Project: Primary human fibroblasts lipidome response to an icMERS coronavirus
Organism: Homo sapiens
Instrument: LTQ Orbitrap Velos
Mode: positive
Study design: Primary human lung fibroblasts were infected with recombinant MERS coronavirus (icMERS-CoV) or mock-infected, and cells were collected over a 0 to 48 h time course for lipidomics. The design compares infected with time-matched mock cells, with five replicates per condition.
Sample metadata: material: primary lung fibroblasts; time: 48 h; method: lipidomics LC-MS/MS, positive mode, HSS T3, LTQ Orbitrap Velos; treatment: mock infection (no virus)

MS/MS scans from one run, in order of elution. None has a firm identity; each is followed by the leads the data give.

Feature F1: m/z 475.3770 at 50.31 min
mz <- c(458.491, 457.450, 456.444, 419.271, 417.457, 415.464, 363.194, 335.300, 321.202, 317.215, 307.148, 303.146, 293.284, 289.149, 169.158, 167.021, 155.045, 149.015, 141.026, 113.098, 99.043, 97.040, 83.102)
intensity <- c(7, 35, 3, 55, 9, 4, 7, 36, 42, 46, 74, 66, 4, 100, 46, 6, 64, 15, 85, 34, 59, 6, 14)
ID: Ion formula C30H51O4+; adduct and structure open. A better scan would help confirm this. Some main peaks are unassigned, so the spectrum may be mixed.

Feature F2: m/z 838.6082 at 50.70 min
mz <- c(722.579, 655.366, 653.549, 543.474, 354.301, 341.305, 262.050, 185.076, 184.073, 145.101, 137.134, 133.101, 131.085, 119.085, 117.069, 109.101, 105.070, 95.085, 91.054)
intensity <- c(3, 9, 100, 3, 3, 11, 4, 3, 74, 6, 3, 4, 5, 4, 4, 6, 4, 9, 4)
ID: Fragments with one fitting formula: 145.101 C11H13+, 109.101 C8H13+, 95.085 C7H11+.

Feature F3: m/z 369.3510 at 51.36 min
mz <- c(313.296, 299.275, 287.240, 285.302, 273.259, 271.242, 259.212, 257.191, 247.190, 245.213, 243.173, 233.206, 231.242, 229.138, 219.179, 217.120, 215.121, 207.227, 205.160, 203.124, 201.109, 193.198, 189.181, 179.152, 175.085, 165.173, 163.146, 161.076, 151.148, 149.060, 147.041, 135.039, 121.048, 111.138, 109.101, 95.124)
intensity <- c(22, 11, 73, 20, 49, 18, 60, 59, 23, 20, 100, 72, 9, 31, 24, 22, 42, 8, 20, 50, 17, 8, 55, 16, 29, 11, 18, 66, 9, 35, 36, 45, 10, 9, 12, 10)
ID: Ion formula C27H45+; adduct and structure open. A better scan would help confirm this.

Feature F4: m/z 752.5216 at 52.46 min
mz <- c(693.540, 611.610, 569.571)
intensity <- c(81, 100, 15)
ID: Best ion formula, uncertain: C42H75NO8P+. A better scan would help confirm this. Some main peaks are unassigned, so the spectrum may be mixed.

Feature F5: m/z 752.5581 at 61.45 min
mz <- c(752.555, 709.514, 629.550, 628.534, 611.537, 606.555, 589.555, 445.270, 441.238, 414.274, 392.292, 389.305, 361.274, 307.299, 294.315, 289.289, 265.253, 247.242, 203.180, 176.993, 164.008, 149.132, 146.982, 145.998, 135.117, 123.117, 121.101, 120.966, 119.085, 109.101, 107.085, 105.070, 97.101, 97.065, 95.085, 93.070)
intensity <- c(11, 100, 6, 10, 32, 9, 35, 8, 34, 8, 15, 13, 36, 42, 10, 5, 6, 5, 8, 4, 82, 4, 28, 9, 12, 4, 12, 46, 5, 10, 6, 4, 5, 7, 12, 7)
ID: A weak lead: PE O-36:2, C41H80NO7P, [M+Na]+. This ion alone may not settle the call. (p = 0.70).
Peak formulas, by exact mass: m/z 93.070 C7H9+ | m/z 95.085 C7H11+ | m/z 97.065 C6H9O+ | m/z 97.101 C7H13+ | m/z 107.085 C8H11+ | m/z 109.101 C8H13+ | m/z 119.085 C9H11+ | m/z 121.101 C9H13+ | m/z 123.117 C9H15+ | m/z 135.117 C10H15+ | m/z 145.998 C2H6NNaO3P+ | m/z 146.982 C2H5NaO4P+ | m/z 149.132 C11H17+ | m/z 164.008 C2H8NNaO4P+ | m/z 203.180 C15H23+ | m/z 247.242 C18H31+ | m/z 265.253 C18H33O+ | m/z 289.289 C21H37+ | m/z 294.315 C20H40N+ | m/z 307.299 C21H39O+ | m/z 361.274 C23H37O3+ | m/z 389.305 C25H41O3+ | m/z 414.274 C20H42NNaO4P+ | m/z 441.238 C21H39NaO6P+ | m/z 611.537 C39H72NaO3+ | m/z 709.514 C39H75NaO7P+ | m/z 752.555 precursor

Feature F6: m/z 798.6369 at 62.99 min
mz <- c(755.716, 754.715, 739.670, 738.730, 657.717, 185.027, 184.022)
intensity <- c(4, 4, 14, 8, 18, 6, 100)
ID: Best ion formula, uncertain: C46H89NO7P+. Some main peaks are unassigned, so the spectrum may be mixed.

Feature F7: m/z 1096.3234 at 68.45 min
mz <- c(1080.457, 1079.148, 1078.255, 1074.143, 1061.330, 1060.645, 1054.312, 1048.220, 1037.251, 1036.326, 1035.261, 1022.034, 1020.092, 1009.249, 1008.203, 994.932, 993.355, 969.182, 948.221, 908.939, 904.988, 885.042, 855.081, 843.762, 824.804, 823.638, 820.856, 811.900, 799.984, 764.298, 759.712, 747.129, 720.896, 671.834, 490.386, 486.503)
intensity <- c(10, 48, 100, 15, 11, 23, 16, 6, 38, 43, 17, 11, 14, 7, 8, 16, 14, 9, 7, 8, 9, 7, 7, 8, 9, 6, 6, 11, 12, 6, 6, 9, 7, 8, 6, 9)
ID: Mass differences fit C2H2O to 1054.312, C3H9N to 1037.251.

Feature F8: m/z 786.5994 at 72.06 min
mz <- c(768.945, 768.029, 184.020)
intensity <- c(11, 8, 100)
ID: Best ion formula, uncertain: C44H85NO8P+.

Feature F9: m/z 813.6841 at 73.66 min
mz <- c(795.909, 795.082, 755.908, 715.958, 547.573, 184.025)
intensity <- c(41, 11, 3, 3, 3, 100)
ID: Best ion formula, uncertain: C47H94N2O6P+.

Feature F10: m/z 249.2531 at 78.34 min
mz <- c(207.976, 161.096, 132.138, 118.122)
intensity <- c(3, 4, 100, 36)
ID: Fragments with one fitting formula: 132.138 C7H18NO+, 118.122 C6H16NO+.

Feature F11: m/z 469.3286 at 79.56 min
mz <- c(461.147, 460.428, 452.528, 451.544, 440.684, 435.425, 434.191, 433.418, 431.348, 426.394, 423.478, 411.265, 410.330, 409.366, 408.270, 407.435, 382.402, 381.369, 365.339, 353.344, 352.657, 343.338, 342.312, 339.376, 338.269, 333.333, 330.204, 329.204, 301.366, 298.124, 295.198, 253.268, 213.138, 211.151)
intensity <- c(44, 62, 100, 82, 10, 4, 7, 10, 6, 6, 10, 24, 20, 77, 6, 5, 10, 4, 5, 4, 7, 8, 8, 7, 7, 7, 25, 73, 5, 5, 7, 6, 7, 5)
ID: Best ion formula, uncertain: C28H46NaO4+. This ion alone may not settle the call.

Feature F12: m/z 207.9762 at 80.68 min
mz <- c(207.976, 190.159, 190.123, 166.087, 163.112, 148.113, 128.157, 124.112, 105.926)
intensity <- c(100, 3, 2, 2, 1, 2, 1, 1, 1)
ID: No annotation.

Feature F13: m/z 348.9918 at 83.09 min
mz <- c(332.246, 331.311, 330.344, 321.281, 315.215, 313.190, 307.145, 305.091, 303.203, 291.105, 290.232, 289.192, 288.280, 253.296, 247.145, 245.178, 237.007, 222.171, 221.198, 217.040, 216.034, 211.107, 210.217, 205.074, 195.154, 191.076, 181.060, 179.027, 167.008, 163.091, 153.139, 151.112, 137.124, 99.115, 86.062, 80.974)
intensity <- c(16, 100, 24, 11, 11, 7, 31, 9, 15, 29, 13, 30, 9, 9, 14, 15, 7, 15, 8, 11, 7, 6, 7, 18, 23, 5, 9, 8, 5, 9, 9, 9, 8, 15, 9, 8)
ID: Not annotated.

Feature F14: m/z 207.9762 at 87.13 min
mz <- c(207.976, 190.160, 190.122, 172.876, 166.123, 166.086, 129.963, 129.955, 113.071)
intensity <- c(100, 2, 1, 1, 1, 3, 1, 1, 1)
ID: Unassigned.

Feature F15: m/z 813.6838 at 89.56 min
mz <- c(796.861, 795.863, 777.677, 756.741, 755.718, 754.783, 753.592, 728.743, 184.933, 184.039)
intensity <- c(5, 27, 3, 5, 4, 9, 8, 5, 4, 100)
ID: Best ion formula, uncertain: C47H94N2O6P+. (p = 0.53).
Peak formulas, by exact mass: m/z 184.039 C11H6NO2+

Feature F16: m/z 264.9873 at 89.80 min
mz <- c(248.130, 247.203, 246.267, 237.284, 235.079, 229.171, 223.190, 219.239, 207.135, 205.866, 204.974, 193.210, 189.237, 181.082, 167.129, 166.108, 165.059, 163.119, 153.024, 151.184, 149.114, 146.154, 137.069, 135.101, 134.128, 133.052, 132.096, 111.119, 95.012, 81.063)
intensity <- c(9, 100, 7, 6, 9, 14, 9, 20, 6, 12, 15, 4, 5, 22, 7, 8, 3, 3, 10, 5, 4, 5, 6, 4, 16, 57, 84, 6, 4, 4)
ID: Unknown.
